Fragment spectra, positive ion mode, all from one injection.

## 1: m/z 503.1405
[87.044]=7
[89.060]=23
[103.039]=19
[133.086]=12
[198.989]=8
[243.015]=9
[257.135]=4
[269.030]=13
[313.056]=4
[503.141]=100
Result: Small ions: 103.039 C4H7O3+, 89.060 C4H9O2+, 87.044 C4H7O2+. Often a marker: 89.060 (polyethylene glycol unit); isomers are possible. No confident formula. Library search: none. Retention time: 2.7 min.

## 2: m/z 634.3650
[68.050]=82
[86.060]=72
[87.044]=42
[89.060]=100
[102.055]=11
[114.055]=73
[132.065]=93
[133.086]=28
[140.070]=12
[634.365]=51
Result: Ranked ion formulas (unconfirmed): C27H56NO15+ (100% of fragment height). If C27H56NO15+: peaks explained: 140.070 C7H10NO2+, 132.065 C5H10NO3+, 114.055 C5H8NO2+, 102.055 C4H8NO2+, 89.060 C4H9O2+, 87.044 C4H7O2+, 86.060 C4H8NO+, 68.050 C4H6N+. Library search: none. Retention time: 2.7 min.

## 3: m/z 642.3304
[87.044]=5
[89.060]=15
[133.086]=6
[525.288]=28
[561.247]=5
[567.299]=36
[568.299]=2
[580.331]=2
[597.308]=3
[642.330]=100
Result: Precursor loses C2H5NO2 to 567.299. Small ions: 89.060 C4H9O2+, 87.044 C4H7O2+. Often a marker: 89.060 (polyethylene glycol unit); isomers are possible. No confident formula. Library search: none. Retention time: 2.7 min.

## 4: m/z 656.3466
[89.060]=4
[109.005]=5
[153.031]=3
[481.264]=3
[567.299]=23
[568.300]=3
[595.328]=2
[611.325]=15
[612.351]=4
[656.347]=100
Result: Precursor loses CH3NO to 611.325. Ranked ion formulas (unconfirmed): C33H56NO8P2+ (82% of fragment height). If C33H56NO8P2+: fragment formulas: 611.325 C32H53O7P2+, 595.328 C32H53O6P2+, 567.299 C30H49O6P2+, 481.264 C26H43O4P2+, 153.031 C4H10O4P+, 109.005 C2H6O3P+. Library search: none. Retention time: 2.7 min.

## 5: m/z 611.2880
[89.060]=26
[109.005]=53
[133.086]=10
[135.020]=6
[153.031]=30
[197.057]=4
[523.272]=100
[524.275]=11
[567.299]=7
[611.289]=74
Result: Small ions: 89.060 C4H9O2+. Often a marker: 89.060 (polyethylene glycol unit); isomers are possible. No confident formula. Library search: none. Retention time: 2.7 min.

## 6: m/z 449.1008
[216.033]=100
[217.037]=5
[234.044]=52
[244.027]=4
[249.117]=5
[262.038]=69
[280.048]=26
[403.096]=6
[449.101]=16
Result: Ranked ion formulas (unconfirmed): C20H21N2O8S+ (97% of fragment height). The first would be C20H20N2O8S as [M+H]+. If C20H21N2O8S+: main product ions: 403.096 C19H19N2O6S+, 280.048 C9H14NO7S+, 262.038 C9H12NO6S+, 244.027 C9H10NO5S+, 234.044 C8H12NO5S+, 216.033 C8H10NO4S+. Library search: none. Retention time: 2.7 min.

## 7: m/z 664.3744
[72.045]=100 [C3H6NO+]
[87.044]=18 [C4H7O2+]
[89.060]=96 [C4H9O2+]
[98.060]=24 [C5H8NO+]
[102.055]=16 [C4H8NO2+]
[118.050]=11 [C4H8NO3+]
[133.086]=30
[144.065]=9 [C6H10NO3+]
[618.370]=9 [C27H56NO14+ (CH2O2 lost)]
[664.375]=57 [C28H58NO16+ precursor]
Result: Ion formula probably C28H58NO16+. Another ion of the same compound would help confirm this. Estimated probability 0.89. Retention time: 2.8 min.

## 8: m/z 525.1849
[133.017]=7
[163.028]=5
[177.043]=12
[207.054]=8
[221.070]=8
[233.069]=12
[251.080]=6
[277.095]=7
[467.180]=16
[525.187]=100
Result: Ranked ion formulas (unconfirmed): C23H35NaO10P+ (93% of fragment height). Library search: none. Retention time: 2.8 min.

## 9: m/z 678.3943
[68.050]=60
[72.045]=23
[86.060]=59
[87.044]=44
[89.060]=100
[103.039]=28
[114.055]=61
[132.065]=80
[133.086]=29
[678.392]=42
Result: Small ions: 132.065 C5H10NO3+, 114.055 C5H8NO2+, 103.039 C4H7O3+, 89.060 C4H9O2+, 87.044 C4H7O2+, 86.060 C4H8NO+, 72.045 C3H6NO+, 68.050 C4H6N+. Often a marker: 89.060 (polyethylene glycol unit); isomers are possible. No confident formula. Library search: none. Retention time: 2.8 min.

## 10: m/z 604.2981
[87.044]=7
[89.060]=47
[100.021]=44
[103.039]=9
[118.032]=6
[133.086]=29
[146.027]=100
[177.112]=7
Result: Small ions: 103.039 C4H7O3+, 89.060 C4H9O2+, 87.044 C4H7O2+. Often a marker: 89.060 (polyethylene glycol unit); isomers are possible. No confident formula. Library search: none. Retention time: 2.8 min.

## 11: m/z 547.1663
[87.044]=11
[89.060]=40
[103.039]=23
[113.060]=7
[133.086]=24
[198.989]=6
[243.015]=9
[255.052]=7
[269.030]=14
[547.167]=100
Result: Small ions: 113.060 C6H9O2+, 103.039 C4H7O3+, 89.060 C4H9O2+, 87.044 C4H7O2+. Often a marker: 89.060 (polyethylene glycol unit); isomers are possible. No confident formula. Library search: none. Retention time: 2.8 min.

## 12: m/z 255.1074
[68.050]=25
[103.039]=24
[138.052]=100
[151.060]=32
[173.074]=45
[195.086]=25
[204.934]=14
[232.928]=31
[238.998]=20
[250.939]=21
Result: Precursor loses C2H4O2 to 195.086. Small ions: 103.039 C4H7O3+, 68.050 C4H6N+. No confident formula. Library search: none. Retention time: 2.8 min.

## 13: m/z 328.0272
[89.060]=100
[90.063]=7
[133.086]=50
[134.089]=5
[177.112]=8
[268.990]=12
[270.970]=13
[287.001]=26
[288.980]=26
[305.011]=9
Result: Small ions: 89.060 C4H9O2+. Often a marker: 89.060 (polyethylene glycol unit); isomers are possible. No confident formula. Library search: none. Retention time: 2.8 min.

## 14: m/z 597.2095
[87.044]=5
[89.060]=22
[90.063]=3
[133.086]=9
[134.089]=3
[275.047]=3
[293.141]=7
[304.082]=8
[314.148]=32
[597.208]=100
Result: Small ions: 89.060 C4H9O2+, 87.044 C4H7O2+. Often a marker: 89.060 (polyethylene glycol unit); isomers are possible. No confident formula. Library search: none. Retention time: 2.9 min.

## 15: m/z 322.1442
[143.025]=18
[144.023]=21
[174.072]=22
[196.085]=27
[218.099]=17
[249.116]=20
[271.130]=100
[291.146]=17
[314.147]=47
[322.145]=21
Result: No confident formula. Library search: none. Retention time: 3.0 min.

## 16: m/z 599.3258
[123.023]=21
[135.023]=30
[193.065]=57 [C14H9O+]
[207.044]=100
[233.060]=62 [C16H9O2+]
[277.085]=45
[321.112]=32
[482.264]=36
[540.270]=84
[541.273]=41
Result: Ion formula probably C25H52NaO14+. Another ion of the same compound would help confirm this. Estimated probability 0.61. Retention time: 3.0 min.

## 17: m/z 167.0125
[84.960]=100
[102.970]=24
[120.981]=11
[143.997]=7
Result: Reads as calcium adduct ion (CaC5H7N2O2+). Estimated probability 0.89. Retention time: 3.0 min.

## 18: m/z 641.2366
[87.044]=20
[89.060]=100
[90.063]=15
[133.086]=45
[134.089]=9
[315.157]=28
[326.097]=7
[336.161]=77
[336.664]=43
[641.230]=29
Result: Small ions: 89.060 C4H9O2+, 87.044 C4H7O2+. Often a marker: 89.060 (polyethylene glycol unit); isomers are possible. No confident formula. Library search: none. Retention time: 3.0 min.

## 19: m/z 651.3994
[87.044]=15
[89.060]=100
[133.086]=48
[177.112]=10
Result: C28H60NO15+; most likely C28H56O15 as [M+NH4]+. No structure assigned. What was isolated is the M+1 isotope of that ion. Estimated probability 0.82. Retention time: 3.1 min.

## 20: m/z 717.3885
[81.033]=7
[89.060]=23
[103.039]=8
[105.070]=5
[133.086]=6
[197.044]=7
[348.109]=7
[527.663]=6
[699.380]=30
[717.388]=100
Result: Precursor loses H2O to 699.380. Small ions: 105.070 C8H9+, 103.039 C4H7O3+, 89.060 C4H9O2+, 81.033 C5H5O+. Often a marker: 89.060 (polyethylene glycol unit); isomers are possible. Ranked ion formulas (unconfirmed): C33H57N4O13+ (95% of fragment height). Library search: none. Retention time: 3.1 min.

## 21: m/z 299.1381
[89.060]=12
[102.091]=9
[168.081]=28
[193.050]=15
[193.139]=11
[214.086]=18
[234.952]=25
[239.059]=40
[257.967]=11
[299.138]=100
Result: Ion formula probably C17H19N2O3+. This spectrum alone may not be enough to confirm it. Retention time: 3.1 min.

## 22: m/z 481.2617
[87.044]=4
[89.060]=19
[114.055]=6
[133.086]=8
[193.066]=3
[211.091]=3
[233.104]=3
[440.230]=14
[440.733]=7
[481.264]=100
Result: Small ions: 114.055 C5H8NO2+, 89.060 C4H9O2+, 87.044 C4H7O2+. Often a marker: 89.060 (polyethylene glycol unit); isomers are possible. No confident formula. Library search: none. Retention time: 3.2 min.

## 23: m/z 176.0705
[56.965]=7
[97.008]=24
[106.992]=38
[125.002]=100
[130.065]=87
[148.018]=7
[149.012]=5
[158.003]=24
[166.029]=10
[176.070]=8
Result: C10H10NO2+; most likely C10H9NO2 as [M+H]+. No structure assigned. Much of the strong signal is not assigned to this ion. Retention time: 3.2 min.

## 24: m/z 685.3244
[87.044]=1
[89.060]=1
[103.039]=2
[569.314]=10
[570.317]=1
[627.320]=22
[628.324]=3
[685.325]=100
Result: Small ions: 103.039 C4H7O3+, 89.060 C4H9O2+. No confident formula. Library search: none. Retention time: 3.2 min.

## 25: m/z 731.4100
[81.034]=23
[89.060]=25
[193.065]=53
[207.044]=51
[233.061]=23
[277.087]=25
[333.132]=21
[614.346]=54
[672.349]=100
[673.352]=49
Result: Small ions: 89.060 C4H9O2+, 81.034 C5H5O+. Often a marker: 89.060 (polyethylene glycol unit); isomers are possible. Ranked ion formulas (unconfirmed): C39H59N2O11+ (89% of fragment height). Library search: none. Retention time: 3.3 min.

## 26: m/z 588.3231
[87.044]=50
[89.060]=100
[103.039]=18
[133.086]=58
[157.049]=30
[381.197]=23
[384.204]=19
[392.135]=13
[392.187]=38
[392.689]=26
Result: Small ions: 157.049 C7H9O4+, 103.039 C4H7O3+, 89.060 C4H9O2+, 87.044 C4H7O2+. Often a marker: 89.060 (polyethylene glycol unit); isomers are possible. No confident formula. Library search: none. Retention time: 3.3 min.

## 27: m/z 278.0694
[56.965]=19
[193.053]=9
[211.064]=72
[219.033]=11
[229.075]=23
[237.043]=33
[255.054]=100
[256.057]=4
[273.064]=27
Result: Likely metal adduct ion. Estimated probability 0.68. Retention time: 3.4 min.

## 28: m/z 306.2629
[70.065]=5 [C4H8N+]
[88.076]=4 [C4H10NO+]
[132.102]=4 [C6H14NO2+ (C10H22O2 lost)]
[146.117]=5 [C7H16NO2+ (C9H20O2 lost)]
[200.201]=21 [C12H26NO+ (C4H10O3 lost)]
[221.085]=3
[244.227]=42 [C14H30NO2+ (C2H6O2 lost)]
[245.230]=3
[265.074]=4
[306.263]=100 [C16H36NO4+ precursor]
Result: [M+H]+ of C16H35NO4; best candidate, uncertain: 2-[2-[2-(2-hydroxyethoxy)ethyl-octylamino]ethoxy]ethanol, CCCCCCCCN(CCOCCO)CCOCCO. Estimated probability 0.58. Retention time: 3.7 min.
Candidates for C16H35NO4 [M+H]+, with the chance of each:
2-[2-[2-(2-hydroxyethoxy)ethyl-octylamino]ethoxy]ethanol, CCCCCCCCN(CCOCCO)CCOCCO, p=0.58
other, p=0.42

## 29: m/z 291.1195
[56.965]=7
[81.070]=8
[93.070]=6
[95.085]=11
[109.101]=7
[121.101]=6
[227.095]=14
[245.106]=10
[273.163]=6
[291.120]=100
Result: Small ions: 121.101 C9H13+, 109.101 C8H13+, 95.085 C7H11+, 93.070 C7H9+, 81.070 C6H9+. No confident formula. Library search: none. Retention time: 3.7 min.

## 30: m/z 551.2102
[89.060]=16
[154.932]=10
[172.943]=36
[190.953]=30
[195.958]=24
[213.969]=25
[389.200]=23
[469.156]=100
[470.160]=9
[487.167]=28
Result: Small ions: 89.060 C4H9O2+. Often a marker: 89.060 (polyethylene glycol unit); isomers are possible. No confident formula. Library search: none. Retention time: 3.8 min.

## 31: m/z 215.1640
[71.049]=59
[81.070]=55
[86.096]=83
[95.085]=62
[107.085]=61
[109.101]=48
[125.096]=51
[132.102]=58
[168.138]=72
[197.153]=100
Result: Precursor loses H2O to 197.153. Small ions: 168.138 C10H18NO+, 125.096 C8H13O+, 109.101 C8H13+, 95.085 C7H11+, 81.070 C6H9+, 71.049 C4H7O+. No confident formula. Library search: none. Retention time: 3.8 min.

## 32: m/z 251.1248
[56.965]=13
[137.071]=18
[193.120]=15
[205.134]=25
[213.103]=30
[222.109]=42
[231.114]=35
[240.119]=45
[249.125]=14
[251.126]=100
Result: Ion formula probably C12H20NaO4+. This scan alone may not settle the call. Much of the strong signal is not assigned to this ion. Retention time: 3.8 min.

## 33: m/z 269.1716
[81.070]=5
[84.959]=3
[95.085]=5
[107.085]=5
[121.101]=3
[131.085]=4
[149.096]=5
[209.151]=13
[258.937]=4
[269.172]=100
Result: Precursor loses C2H4O2 to 209.151. No confident formula. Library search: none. Retention time: 4.1 min.

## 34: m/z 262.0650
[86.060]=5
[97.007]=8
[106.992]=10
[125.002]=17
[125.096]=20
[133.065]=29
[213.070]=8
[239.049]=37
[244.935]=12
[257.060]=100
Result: No confident formula. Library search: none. Retention time: 4.2 min.

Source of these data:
Source: Homo sapiens
Instrument: Q Exactive
Study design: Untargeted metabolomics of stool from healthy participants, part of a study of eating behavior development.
Extract: ethanol-water (9:1)
Clinical group: healthy
Material: stool
Method: C18 RP-UHPLC, Q Exactive, positive mode
Title: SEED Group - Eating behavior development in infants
